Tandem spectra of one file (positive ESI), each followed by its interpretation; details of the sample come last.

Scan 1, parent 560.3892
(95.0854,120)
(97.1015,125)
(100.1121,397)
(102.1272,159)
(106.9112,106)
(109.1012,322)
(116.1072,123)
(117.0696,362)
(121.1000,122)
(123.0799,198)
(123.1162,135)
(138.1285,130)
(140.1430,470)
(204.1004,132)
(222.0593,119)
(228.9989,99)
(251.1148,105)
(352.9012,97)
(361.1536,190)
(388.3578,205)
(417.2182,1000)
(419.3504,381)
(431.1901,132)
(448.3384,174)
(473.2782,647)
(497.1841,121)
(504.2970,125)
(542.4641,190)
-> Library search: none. Formula: undetermined. By mass alone: 140.1430 C9H18N+, 138.1285 C9H16N+, 123.1162 C9H15+, 117.0696 C9H9+, 116.1072 C6H14NO+, 109.1012 C8H13+, 102.1272 C6H16N+, 100.1121 C6H14N+, 97.1015 C7H13+, 95.0854 C7H11+. Elutes at 30.1 min.

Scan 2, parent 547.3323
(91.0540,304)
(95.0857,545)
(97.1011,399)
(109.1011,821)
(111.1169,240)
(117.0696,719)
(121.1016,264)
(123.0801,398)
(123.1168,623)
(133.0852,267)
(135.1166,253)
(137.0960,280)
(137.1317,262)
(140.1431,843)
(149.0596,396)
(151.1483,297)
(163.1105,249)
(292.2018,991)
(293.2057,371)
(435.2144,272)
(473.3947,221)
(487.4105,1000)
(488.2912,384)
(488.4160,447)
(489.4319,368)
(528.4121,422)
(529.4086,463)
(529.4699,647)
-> Ion formula probably C24H51O13+. Elutes at 30.1 min.
Structure candidates for C24H50O13 [M+H]+, most likely first: 24-hydroperoxyperoxyperoxyperoxyperoxyperoxytetracosan-1-ol, OCCCCCCCCCCCCCCCCCCCCCCCCOOOOOOOOOOOO, p=31%; not listed, p=69%
Assigned peaks: 91.0540 C7H7+; 95.0857 C7H11+; 97.1011 C7H13+; 109.1011 C8H13+; 111.1169 C8H15+; 117.0696 C9H9+; 121.1016 C9H13+; 123.0801 C8H11O+; 123.1168 C9H15+; 133.0852 C6H13O3+; 135.1166 C10H15+; 137.0960 C9H13O+; 137.1317 C10H17+; 149.0596 C9H9O2+; 151.1483 C11H19+; 292.2018 C18H28O3+•

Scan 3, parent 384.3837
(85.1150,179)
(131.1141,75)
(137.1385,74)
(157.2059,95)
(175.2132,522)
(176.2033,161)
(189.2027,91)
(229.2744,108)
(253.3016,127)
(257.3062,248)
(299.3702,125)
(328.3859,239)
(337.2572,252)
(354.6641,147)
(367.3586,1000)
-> Ion formula probably C24H50NO2+. Elutes at 30.2 min.

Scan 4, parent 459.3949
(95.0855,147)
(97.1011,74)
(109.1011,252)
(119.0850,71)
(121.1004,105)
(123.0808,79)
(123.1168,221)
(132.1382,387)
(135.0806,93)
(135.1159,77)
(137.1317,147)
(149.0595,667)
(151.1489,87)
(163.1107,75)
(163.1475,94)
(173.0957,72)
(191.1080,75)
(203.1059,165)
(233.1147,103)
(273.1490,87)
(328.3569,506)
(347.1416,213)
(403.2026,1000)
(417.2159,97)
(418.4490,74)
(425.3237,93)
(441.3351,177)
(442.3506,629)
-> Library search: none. Formula: undetermined. By mass alone: 163.1475 C12H19+, 151.1489 C11H19+, 137.1317 C10H17+, 132.1382 C7H18NO+, 123.1168 C9H15+, 123.0808 C8H11O+, 121.1004 C9H13+, 119.0850 C9H11+, 109.1011 C8H13+, 97.1011 C7H13+, 95.0855 C7H11+. Elutes at 30.3 min.

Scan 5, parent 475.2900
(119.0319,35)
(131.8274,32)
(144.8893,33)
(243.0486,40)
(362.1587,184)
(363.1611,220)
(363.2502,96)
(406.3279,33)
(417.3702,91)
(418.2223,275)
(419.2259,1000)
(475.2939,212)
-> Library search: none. Tentative formulas, best first: C24H43O9+, score 0.23. Elutes at 30.3 min.

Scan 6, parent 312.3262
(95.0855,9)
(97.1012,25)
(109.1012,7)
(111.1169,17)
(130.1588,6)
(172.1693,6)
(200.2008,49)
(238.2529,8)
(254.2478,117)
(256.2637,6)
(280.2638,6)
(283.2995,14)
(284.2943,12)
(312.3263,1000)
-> Likely formula C20H41NO ([M+H]+, ion C20H42NO+). Elutes at 30.3 min.
Assigned peaks: 95.0855 C7H11+; 97.1012 C7H13+; 109.1012 C8H13+; 111.1169 C8H15+; 130.1588 C8H20N+; 172.1693 C10H22NO+; 200.2008 C12H26NO+; 238.2529 C16H32N+ (C4H10O lost); 254.2478 C16H32NO+ (C4H10 lost); 256.2637 C16H34NO+ (C4H8 lost); 283.2995 C19H39O+ (CH3N lost); 284.2943 C18H38NO+ (C2H4 lost); 312.3263 C20H42NO+ (precursor)

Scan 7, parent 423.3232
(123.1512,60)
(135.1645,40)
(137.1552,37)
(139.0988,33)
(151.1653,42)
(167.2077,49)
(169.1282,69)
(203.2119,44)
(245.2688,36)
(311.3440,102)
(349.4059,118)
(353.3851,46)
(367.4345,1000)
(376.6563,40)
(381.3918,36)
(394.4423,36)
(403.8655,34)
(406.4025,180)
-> Ion formula probably C27H44NaO2+. Another ion of the same compound would help confirm this. Some main peaks are unassigned, so the spectrum may be mixed. Elutes at 30.4 min.

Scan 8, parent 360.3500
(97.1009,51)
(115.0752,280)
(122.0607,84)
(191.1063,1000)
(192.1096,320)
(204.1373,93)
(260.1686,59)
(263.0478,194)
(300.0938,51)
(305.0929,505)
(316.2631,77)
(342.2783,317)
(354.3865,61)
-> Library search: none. Formula: undetermined. By mass alone: 122.0607 C7H8NO+, 97.1009 C7H13+. Elutes at 30.4 min.

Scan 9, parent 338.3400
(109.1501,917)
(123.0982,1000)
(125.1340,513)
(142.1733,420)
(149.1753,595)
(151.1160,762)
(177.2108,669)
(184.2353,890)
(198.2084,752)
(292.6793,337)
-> Ion formula probably C22H44NO+. A better scan would help confirm this. Some main peaks are unassigned, so the spectrum may be mixed. Elutes at 30.4 min.

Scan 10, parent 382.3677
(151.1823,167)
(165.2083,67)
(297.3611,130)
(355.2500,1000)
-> Ion formula probably C24H48NO2+. Some main peaks are unassigned, so the spectrum may be mixed. Elutes at 30.7 min.

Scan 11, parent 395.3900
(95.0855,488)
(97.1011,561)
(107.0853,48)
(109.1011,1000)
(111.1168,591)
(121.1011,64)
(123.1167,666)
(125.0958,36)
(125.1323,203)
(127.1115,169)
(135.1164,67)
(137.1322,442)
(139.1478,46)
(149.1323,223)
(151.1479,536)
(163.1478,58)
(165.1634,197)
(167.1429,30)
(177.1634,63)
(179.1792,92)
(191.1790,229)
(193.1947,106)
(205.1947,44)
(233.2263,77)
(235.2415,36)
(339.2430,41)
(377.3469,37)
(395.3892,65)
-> Likely formula C26H50O2 ([M+H]+, ion C26H51O2+). Elutes at 30.8 min.
Assigned peaks: 95.0855 C7H11+; 97.1011 C7H13+; 107.0853 C8H11+; 109.1011 C8H13+; 111.1168 C8H15+; 121.1011 C9H13+; 123.1167 C9H15+; 125.1323 C9H17+; 127.1115 C8H15O+; 135.1164 C10H15+; 137.1322 C10H17+; 139.1478 C10H19+; 149.1323 C11H17+; 151.1479 C11H19+; 163.1478 C12H19+; 165.1634 C12H21+; 177.1634 C13H21+; 179.1792 C13H23+; 191.1790 C14H23+; 193.1947 C14H25+; 205.1947 C15H25+; 395.3892 C26H51O2+ (precursor)

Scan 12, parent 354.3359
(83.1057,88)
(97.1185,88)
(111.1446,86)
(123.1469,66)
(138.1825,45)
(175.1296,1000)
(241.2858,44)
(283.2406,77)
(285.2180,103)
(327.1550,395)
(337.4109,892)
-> Ion formula probably C22H44NO2+. Some main peaks are unassigned, so the spectrum may be mixed. Elutes at 30.8 min.

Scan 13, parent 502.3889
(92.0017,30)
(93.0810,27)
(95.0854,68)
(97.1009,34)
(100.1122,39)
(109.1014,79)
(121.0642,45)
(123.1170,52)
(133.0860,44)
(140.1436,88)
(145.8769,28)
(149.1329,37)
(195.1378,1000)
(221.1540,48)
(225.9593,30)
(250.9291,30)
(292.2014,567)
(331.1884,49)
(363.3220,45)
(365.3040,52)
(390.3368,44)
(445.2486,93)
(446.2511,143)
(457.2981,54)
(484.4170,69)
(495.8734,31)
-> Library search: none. Tentative formulas, best first: C31H52NO4+, score 0.63. Under C31H52NO4+: fragment formulas: 390.3368 C25H44NO2+, 365.3040 C23H41O3+, 331.1884 C20H27O4+, 221.1540 C14H21O2+, 195.1378 C12H19O2+, 140.1436 C9H18N+, 123.1170 C9H15+, 121.0642 C8H9O+, 109.1014 C8H13+, 95.0854 C7H11+. Elutes at 30.8 min.

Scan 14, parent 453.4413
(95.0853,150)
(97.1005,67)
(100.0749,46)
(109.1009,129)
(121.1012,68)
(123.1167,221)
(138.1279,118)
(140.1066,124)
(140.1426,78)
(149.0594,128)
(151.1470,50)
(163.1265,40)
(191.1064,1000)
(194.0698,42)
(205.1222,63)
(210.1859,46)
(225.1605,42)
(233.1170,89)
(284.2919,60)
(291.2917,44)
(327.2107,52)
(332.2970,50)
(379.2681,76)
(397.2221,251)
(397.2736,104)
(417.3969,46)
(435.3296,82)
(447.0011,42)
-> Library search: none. Tentative formulas, best first: C28H57N2O2+, score 0.24. By mass alone: 140.1426 C9H18N+, 138.1279 C9H16N+, 123.1167 C9H15+, 121.1012 C9H13+, 109.1009 C8H13+, 97.1005 C7H13+, 95.0853 C7H11+. Elutes at 30.9 min.

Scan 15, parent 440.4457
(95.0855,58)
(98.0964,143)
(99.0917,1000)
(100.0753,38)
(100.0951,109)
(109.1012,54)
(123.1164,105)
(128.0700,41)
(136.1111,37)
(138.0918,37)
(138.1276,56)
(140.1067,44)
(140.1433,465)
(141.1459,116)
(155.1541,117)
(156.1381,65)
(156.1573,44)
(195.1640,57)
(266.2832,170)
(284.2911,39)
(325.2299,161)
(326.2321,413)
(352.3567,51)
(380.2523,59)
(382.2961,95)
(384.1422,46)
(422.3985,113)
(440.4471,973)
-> Ion formula probably C28H58NO2+. A better scan would help confirm this. Elutes at 30.9 min.

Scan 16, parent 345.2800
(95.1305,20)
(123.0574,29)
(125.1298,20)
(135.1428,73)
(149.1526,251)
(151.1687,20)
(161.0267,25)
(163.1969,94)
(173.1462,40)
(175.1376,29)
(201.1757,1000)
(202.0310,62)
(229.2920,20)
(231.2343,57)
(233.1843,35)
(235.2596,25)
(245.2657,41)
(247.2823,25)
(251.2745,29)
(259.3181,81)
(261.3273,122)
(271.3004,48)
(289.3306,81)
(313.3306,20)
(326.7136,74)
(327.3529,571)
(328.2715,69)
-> Composition C23H37O2+; not identified further. A better scan would help confirm this. Some main peaks are unassigned, so the spectrum may be mixed. Elutes at 31.0 min.

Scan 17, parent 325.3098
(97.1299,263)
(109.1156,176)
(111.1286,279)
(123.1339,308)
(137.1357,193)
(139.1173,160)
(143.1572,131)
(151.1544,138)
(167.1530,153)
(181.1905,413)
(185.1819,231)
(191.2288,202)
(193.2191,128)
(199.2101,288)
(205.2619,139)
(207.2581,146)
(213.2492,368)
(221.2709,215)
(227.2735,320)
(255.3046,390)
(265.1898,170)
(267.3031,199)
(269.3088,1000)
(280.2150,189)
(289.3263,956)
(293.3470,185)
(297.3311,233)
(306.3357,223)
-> Ion formula probably C21H41O2+. A better scan would help confirm this. Some main peaks are unassigned, so the spectrum may be mixed. Elutes at 31.0 min.

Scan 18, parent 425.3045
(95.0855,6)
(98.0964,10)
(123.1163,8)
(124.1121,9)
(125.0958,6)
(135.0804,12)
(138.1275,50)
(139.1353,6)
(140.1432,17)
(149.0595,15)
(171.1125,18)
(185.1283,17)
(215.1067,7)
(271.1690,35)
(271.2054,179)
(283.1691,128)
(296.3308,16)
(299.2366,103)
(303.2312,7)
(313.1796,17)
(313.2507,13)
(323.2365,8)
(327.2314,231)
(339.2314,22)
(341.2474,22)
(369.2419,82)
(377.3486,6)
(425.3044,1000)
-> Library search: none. Formula: undetermined. Precursor loses C4H8 to 369.2419. By mass alone: 140.1432 C9H18N+, 138.1275 C9H16N+. Elutes at 31.1 min.

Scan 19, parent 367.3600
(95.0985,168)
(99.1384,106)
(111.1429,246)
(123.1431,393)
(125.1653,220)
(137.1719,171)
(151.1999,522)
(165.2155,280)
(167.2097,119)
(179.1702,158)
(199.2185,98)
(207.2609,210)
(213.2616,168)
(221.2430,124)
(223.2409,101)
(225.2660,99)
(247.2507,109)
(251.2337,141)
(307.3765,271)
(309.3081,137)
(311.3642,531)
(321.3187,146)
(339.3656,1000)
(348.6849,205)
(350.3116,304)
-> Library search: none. Formula: undetermined. Precursor loses CO to 339.3656, C2H6O to 321.3187. Elutes at 31.2 min.

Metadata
Species: Homo sapiens
Instrument: LTQ Orbitrap Velos
Method: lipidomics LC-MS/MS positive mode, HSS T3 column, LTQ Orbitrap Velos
Time: 48 h
Material: primary human airway epithelial cells
Treatment: mock infection
Project: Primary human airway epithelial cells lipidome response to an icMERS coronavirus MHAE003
